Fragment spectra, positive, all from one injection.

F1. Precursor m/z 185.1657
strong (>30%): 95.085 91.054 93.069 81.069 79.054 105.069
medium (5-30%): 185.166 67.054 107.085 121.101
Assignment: Low-mass fragments fit 95.085 C7H11+, 81.069 C6H9+, 67.054 C5H7+. Tentative formulas, best first: C10H21N2O+ 0.43. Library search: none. tR 393 s.

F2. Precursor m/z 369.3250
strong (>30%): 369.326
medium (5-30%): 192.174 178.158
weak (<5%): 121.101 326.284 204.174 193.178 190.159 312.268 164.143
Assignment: C25H41N2+; most likely C25H40N2 as [M+H]+. No structure assigned. tR 393 s.
Possible structures for C25H40N2 [M+H]+ (probability): Haliclonadiamine, C1=CC2C(CC3CCCCC32)NCCCNC2CC3CCCCC3C2C=C1: 13%; something else: 87%
Peak formulas, by exact mass: m/z 121.101 C9H13+; m/z 164.143 C11H18N+; m/z 178.158 C12H20N+; m/z 190.159 C13H20N+; m/z 192.174 C13H22N+; m/z 204.174 C14H22N+; m/z 312.268 C22H34N+ (C3H7N lost); m/z 326.284 C23H36N+ (C2H5N lost); m/z 369.326 C25H41N2+ (precursor)

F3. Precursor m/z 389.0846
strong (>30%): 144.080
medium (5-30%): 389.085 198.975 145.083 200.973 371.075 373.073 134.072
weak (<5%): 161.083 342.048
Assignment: [M+H]+ of C19H21BrN2O2; best candidate, uncertain: COc1ccc(C(O)CNCCc2c[nH]c3ccccc23)cc1Br. Likely class: Indoles and derivatives. tR 394 s.
Possible structures for C19H21BrN2O2 [M+H]+ (probability): COc1ccc(C(O)CNCCc2c[nH]c3ccccc23)cc1Br: 66%; something else: 34%
Peak formulas, by exact mass: m/z 144.080 C10H10N+; m/z 198.975 C8H8BrO+; m/z 342.048 C18H17BrNO+ (CH5NO lost); m/z 371.075 C19H20BrN2O+ (H2O lost); m/z 389.085 C19H22BrN2O2+ (precursor)

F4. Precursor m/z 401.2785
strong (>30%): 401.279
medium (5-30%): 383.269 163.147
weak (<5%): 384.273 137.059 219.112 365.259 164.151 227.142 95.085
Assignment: Tentative composition C24H37N2O3+. tR 395 s.
Peak formulas, by exact mass: m/z 95.085 C7H11+; m/z 137.059 C8H9O2+; m/z 163.147 C12H19+; m/z 219.112 C12H15N2O2+; m/z 227.142 C16H19O+; m/z 365.259 C24H33N2O+ (2 H2O lost); m/z 383.269 C24H35N2O2+ (H2O lost); m/z 401.279 C24H37N2O3+ (precursor)

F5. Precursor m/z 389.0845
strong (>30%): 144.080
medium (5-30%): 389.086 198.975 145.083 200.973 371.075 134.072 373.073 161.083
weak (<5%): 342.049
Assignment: [M+H]+ of C19H21BrN2O2; best candidate, uncertain: COc1ccc(C(O)CNCCc2c[nH]c3ccccc23)cc1Br. tR 397 s.
Possible structures for C19H21BrN2O2 [M+H]+ (probability): COc1ccc(C(O)CNCCc2c[nH]c3ccccc23)cc1Br: 66%; something else: 34%
Peak formulas, by exact mass: m/z 144.080 C10H10N+; m/z 198.975 C8H8BrO+; m/z 342.049 C18H17BrNO+ (CH5NO lost); m/z 371.075 C19H20BrN2O+ (H2O lost); m/z 389.086 C19H22BrN2O2+ (precursor)

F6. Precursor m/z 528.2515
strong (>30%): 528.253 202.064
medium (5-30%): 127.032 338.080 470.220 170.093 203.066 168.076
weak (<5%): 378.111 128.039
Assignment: Tentative formulas, best first: C29H39NO6P+ 0.08. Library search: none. tR 398 s.

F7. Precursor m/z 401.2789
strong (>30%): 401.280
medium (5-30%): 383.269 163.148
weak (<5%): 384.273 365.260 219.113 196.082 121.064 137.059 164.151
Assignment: Tentative composition C24H37N2O3+. tR 398 s.
Peak formulas, by exact mass: m/z 121.064 C8H9O+; m/z 137.059 C8H9O2+; m/z 163.148 C12H19+; m/z 219.113 C12H15N2O2+; m/z 365.260 C24H33N2O+ (2 H2O lost); m/z 383.269 C24H35N2O2+ (H2O lost); m/z 401.280 C24H37N2O3+ (precursor)

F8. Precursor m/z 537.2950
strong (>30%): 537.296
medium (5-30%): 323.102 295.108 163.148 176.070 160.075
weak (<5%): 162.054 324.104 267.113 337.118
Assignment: Low-mass fragments fit 163.148 C12H19+. Tentative formulas, best first: C31H41N2O6+ 0.08. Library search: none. tR 402 s.

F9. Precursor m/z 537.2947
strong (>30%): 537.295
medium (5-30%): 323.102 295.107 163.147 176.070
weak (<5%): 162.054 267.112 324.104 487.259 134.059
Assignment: Tentative formulas, best first: C31H41N2O6+ 0.10. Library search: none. tR 404 s.

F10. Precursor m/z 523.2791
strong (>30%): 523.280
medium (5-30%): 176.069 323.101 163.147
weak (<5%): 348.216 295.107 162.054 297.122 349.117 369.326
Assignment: Tentative formulas, best first: C30H39N2O6+ 0.10. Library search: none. tR 404 s.

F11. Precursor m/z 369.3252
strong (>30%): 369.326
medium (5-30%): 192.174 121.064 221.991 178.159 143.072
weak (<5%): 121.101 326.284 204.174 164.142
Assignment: C25H41N2+; most likely C25H40N2 as [M+H]+. No structure assigned. tR 407 s.
Possible structures for C25H40N2 [M+H]+ (probability): Haliclonadiamine, C1=CC2C(CC3CCCCC32)NCCCNC2CC3CCCCC3C2C=C1: 13%; something else: 87%
Peak formulas, by exact mass: m/z 121.101 C9H13+; m/z 164.142 C11H18N+; m/z 178.159 C12H20N+; m/z 192.174 C13H22N+; m/z 204.174 C14H22N+; m/z 326.284 C23H36N+ (C2H5N lost); m/z 369.326 C25H41N2+ (precursor)

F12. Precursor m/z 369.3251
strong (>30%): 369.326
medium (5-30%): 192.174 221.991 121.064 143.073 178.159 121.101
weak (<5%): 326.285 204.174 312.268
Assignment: C25H41N2+; most likely C25H40N2 as [M+H]+. No structure assigned. tR 409 s.
Possible structures for C25H40N2 [M+H]+ (probability): Haliclonadiamine, C1=CC2C(CC3CCCCC32)NCCCNC2CC3CCCCC3C2C=C1: 13%; something else: 87%
Peak formulas, by exact mass: m/z 121.101 C9H13+; m/z 178.159 C12H20N+; m/z 192.174 C13H22N+; m/z 204.174 C14H22N+; m/z 312.268 C22H34N+ (C3H7N lost); m/z 326.285 C23H36N+ (C2H5N lost); m/z 369.326 C25H41N2+ (precursor)

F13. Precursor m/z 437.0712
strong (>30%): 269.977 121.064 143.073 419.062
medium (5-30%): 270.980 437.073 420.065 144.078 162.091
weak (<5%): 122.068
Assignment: Neutral losses: H2O to 419.062. Tentative formulas, best first: C13H18N4O11P+ 0.24. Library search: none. tR 409 s.

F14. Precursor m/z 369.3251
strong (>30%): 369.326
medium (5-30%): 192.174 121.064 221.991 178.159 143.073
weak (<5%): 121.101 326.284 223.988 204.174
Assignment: C25H41N2+; most likely C25H40N2 as [M+H]+. No structure assigned. tR 411 s.
Possible structures for C25H40N2 [M+H]+ (probability): Haliclonadiamine, C1=CC2C(CC3CCCCC32)NCCCNC2CC3CCCCC3C2C=C1: 13%; something else: 87%
Peak formulas, by exact mass: m/z 121.101 C9H13+; m/z 178.159 C12H20N+; m/z 192.174 C13H22N+; m/z 204.174 C14H22N+; m/z 326.284 C23H36N+ (C2H5N lost); m/z 369.326 C25H41N2+ (precursor)

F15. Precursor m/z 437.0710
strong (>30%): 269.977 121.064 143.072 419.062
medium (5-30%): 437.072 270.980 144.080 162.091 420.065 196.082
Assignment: Neutral losses: H2O to 419.062. Tentative formulas, best first: C13H18N4O11P+ 0.12; C16H19N2NaO9P+ 0.10; C16H17F3N2O7P+ 0.09. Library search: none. tR 411 s.

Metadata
Organism or sample type: Dendrilla (sponge)
Preparation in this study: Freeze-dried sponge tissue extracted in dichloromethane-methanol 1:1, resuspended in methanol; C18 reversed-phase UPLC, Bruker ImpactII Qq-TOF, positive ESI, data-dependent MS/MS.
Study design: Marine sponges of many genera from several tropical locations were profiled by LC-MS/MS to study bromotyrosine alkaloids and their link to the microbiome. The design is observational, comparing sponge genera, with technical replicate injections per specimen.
Material: frozen sponge tissue
Method: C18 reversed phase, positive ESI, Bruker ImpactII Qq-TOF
Extract: dichloromethane-methanol (1:1)
Setting: Solomon Islands
Study: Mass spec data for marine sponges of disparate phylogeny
Keywords: Marine sponge, Natural products
